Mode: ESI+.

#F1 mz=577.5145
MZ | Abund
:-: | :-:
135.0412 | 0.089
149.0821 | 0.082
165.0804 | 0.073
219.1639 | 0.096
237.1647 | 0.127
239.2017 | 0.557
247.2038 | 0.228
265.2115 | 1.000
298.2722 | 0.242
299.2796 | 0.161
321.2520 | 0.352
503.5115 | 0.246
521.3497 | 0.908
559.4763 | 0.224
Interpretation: Tentative composition C37H69O4+. A better scan would help confirm this. RT = 2178 s

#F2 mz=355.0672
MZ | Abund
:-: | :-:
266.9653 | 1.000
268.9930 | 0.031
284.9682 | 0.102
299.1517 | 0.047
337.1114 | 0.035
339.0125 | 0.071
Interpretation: Reads as inorganic or metal-containing ion. Estimated probability 0.80. RT = 2150 s

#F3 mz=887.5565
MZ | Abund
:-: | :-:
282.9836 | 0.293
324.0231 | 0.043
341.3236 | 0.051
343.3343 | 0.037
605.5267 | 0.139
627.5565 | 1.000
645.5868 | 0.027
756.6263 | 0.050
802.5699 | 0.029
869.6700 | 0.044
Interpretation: C45H85NaO13P+; most likely C45H85O13P as [M+Na]+. No structure assigned. A better scan would help confirm this. Estimated probability 0.93. RT = 2183 s.
Peak assignments: 605.5267: C42H69O2+

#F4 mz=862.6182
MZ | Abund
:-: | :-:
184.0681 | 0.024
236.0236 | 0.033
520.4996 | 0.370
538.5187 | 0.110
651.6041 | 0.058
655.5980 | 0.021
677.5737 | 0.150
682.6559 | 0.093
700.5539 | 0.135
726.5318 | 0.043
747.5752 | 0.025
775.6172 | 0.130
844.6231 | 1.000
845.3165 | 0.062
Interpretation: Tentative composition C46H88NO13+. Much of the strong signal is not assigned to this ion. RT = 2173 s

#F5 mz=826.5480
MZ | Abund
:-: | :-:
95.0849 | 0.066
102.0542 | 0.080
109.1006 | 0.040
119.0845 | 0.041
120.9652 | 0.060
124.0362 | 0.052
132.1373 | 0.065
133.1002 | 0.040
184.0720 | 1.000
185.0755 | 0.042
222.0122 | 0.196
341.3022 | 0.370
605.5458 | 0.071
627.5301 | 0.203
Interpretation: By mass alone: 132.1373 C7H18NO+, 102.0542 C4H8NO2+, 95.0849 C7H11+. No confident formula. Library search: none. RT = 2102 s

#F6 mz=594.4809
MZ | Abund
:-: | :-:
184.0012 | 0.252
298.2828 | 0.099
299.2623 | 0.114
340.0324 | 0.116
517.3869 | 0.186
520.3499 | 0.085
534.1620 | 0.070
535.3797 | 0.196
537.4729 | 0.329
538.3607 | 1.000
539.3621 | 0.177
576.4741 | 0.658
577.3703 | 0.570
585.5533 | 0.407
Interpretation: The ion is C32H69NO6P+. A better scan would help confirm this. RT = 2184 s

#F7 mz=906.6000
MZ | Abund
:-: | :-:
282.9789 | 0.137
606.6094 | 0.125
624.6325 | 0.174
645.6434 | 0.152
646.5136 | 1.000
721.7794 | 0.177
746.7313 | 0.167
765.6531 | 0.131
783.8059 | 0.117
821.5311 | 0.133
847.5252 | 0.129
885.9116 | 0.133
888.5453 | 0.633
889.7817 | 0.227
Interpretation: Tentative composition C47H89NO13P+. RT = 2168 s

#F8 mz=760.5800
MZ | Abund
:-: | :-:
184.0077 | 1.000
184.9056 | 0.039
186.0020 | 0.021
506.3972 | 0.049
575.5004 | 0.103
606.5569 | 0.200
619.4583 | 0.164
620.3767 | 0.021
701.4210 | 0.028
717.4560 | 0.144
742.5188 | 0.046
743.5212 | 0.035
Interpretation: Tentative composition C42H83NO8P+. RT = 2204 s

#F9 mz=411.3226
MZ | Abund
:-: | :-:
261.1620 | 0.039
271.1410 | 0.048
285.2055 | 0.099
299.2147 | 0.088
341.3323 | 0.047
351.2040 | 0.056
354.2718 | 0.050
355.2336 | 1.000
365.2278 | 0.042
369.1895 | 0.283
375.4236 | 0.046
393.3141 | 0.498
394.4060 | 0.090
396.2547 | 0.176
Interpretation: Tentative composition C28H43O2+. A better scan would help confirm this. RT = 2122 s

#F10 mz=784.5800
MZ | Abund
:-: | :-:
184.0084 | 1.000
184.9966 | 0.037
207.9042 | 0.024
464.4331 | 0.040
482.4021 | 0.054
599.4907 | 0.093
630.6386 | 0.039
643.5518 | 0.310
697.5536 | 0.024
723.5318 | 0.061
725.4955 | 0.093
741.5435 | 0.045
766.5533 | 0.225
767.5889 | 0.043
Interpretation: Tentative composition C44H83NO8P+. RT = 2094 s

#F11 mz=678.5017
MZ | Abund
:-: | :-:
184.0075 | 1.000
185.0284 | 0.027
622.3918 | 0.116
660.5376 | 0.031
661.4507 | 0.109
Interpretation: The ion is C36H73NO8P+. RT = 2167 s

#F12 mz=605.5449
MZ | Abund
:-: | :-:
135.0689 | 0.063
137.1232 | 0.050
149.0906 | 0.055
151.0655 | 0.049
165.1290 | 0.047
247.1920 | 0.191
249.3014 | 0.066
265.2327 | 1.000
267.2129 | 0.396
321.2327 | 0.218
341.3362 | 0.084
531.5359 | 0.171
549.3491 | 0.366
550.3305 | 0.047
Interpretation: The ion is C39H73O4+. A better scan would help confirm this. RT = 2113 s

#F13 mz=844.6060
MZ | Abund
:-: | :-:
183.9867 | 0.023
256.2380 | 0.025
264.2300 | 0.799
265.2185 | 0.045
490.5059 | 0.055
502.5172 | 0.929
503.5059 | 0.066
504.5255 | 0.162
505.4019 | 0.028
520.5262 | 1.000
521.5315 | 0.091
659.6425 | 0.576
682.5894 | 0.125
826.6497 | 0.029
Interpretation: The ion is C46H86NO12+. A better scan would help confirm this. RT = 2197 s

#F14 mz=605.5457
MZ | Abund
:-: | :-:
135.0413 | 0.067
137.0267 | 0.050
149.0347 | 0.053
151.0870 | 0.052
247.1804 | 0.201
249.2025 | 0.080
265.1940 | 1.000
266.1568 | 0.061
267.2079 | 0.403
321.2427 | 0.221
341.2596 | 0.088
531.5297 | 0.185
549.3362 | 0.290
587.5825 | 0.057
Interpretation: Tentative composition C39H73O4+. RT = 2176 s.
Peak assignments: 265.1940: C20H25+; 267.2079: C20H27+

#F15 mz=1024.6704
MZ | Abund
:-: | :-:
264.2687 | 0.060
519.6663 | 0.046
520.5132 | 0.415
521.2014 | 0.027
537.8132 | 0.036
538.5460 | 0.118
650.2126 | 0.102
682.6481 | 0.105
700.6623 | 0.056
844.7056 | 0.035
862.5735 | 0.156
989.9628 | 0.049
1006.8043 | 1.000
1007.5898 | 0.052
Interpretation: Tentative composition C52H98NO18+. Much of the strong signal is not assigned to this ion. RT = 2108 s

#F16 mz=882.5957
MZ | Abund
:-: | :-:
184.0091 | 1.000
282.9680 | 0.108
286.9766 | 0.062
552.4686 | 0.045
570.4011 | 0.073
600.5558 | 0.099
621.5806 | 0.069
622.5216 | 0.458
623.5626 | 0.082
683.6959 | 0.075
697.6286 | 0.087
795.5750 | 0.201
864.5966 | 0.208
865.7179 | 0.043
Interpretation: Tentative composition C52H85NO8P+. A better scan would help confirm this. RT = 2154 s

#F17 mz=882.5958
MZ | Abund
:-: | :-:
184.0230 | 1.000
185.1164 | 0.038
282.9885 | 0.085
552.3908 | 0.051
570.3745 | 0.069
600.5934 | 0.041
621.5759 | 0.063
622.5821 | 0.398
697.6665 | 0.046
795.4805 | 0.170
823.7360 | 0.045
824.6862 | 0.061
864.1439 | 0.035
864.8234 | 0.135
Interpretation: A weak lead: PC 44:10, C52H84NO8P, [M+H]+. A better scan would help confirm this. Estimated probability 0.69. RT = 2090 s.
Peak assignments: 184.0230: C7H6NO5+; 621.5759: C40H77O4+

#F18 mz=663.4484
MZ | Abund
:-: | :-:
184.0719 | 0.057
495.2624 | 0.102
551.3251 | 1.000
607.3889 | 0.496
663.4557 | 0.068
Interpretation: Likely Tris(2,4-di-tert-butylphenyl)phosphate, CC(C)(C)c1ccc(OP(=O)(Oc2ccc(C(C)(C)C)cc2C(C)(C)C)Oc2ccc(C(C)(C)C)cc2C(C)(C)C)c(C(C)(C)C)c1 or a close isomer (C42H63O4P, [M+H]+). Estimated probability 0.77. RT = 2055 s.
Peak assignments: 495.2624: C30H40O4P+; 551.3251: C34H48O4P+; 607.3889: C38H56O4P+; 663.4557: C42H64O4P+ (precursor)
Structure candidates for C42H63O4P [M+H]+, most likely first: Tris(2,4-di-tert-butylphenyl)phosphate, CC(C)(C)c1ccc(OP(=O)(Oc2ccc(C(C)(C)C)cc2C(C)(C)C)Oc2ccc(C(C)(C)C)cc2C(C)(C)C)c(C(C)(C)C)c1 0.38; something else 0.62

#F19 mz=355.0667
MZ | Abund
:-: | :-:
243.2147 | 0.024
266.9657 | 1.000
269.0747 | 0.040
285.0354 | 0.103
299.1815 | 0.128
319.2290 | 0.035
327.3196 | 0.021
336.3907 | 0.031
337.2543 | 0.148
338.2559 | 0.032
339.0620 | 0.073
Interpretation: Reads as siloxane background ion. A better scan would help confirm this. Estimated probability 0.93. RT = 2088 s

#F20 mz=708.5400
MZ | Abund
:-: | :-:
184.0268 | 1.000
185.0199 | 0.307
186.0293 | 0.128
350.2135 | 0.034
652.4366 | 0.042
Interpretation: Tentative formulas, best first: C38H80NO6P2+ 0.23. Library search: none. RT = 2213 s

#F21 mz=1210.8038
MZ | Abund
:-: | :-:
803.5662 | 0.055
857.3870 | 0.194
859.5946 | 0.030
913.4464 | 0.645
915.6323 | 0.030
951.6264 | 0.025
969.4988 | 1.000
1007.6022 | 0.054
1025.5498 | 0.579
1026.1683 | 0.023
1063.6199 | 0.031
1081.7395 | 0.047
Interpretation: Tentative composition C61H109N11NaO12+. A better scan would help confirm this. Much of the strong signal is not assigned to this ion. RT = 2074 s

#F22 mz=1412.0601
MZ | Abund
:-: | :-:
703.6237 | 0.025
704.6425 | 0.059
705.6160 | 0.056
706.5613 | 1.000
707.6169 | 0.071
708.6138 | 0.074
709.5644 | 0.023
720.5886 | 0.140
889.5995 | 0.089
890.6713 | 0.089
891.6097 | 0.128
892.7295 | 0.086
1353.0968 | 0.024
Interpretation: Tentative composition C76H153N2O16P2+. This ion alone may not settle the call. Much of the strong signal is not assigned to this ion. RT = 2215 s

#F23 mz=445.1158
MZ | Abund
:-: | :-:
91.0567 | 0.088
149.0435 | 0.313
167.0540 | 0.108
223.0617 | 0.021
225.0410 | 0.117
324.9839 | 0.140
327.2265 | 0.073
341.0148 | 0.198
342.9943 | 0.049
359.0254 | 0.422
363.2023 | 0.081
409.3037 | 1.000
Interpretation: Reads as siloxane background ion. Estimated probability 0.95. RT = 2113 s

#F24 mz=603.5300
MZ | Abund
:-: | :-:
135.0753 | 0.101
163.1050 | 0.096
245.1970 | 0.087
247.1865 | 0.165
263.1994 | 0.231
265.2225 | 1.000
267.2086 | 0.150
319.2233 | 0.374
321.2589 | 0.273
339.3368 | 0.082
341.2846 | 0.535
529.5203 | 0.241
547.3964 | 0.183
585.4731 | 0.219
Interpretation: The ion is C39H71O4+. A better scan would help confirm this. RT = 2080 s

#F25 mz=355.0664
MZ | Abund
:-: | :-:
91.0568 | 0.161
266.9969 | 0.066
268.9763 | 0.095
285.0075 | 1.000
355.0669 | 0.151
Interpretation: Reads as siloxane background ion. Estimated probability 0.95. RT = 2214 s

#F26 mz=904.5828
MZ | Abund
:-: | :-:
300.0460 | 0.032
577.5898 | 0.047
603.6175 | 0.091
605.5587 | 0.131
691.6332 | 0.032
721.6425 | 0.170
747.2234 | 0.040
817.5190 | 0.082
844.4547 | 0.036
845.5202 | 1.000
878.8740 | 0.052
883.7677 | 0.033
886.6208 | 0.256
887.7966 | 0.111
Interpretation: Tentative composition C47H87NO13P+. RT = 2098 s

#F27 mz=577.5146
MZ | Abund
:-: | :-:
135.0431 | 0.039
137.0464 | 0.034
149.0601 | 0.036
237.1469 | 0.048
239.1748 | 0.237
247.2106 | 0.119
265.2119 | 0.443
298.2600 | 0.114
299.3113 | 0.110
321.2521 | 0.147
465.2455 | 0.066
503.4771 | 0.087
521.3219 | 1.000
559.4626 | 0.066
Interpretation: Tentative composition C37H69O4+. A better scan would help confirm this. RT = 2116 s

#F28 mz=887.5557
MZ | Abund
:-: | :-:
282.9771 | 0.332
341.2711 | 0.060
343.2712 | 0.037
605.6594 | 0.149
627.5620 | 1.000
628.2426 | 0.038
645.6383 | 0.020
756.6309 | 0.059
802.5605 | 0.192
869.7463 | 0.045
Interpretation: C45H85NaO13P+; most likely C45H85O13P as [M+Na]+. No structure assigned. A better scan would help confirm this. Estimated probability 0.93. RT = 2119 s.
Peak assignments: 627.5620: C40H76NaO3+

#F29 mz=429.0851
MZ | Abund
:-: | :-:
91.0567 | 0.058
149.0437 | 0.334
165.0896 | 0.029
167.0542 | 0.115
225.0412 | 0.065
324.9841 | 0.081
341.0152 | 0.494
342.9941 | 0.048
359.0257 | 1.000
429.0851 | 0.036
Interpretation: Reads as siloxane background ion. Estimated probability 0.95. RT = 2118 s

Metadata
Organism or sample type: Homo sapiens
MS platform: LTQ Orbitrap Velos
Preparation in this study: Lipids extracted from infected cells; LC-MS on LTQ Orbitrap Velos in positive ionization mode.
Run details: time: 24 h post-infection; treatment: mock infection; dose: MOI 5; strain: 2B4; material: cells; method: lipidomics, positive ionization, LTQ Orbitrap Velos
Title: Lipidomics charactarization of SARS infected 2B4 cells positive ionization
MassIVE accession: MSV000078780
